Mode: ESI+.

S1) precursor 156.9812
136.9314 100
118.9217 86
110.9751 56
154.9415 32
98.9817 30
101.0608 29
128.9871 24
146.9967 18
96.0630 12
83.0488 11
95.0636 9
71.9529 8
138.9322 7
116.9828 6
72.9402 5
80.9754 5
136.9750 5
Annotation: Reads as inorganic or metal-containing ion. tR 0.4 min.

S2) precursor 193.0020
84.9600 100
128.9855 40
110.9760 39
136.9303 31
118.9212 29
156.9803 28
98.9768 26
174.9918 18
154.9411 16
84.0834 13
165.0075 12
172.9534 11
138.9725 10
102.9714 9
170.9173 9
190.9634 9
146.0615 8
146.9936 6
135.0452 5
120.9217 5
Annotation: Reads as inorganic or metal-containing ion. tR 0.4 min.

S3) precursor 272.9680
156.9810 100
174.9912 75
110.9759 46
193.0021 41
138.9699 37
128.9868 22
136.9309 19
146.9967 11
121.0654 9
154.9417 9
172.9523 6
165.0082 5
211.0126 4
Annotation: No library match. No formula scored well. Precursor loses HPO3 to 193.0021, H3PO4 to 174.9912. tR 0.4 min.

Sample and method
Sample origin: Acinonyx jubatus
Mass spectrometer: maXis
Sample metadata: health: healthy; method: C18 positive ESI maXis; treatment: original diet (Special Beef); material: feces
Dataset: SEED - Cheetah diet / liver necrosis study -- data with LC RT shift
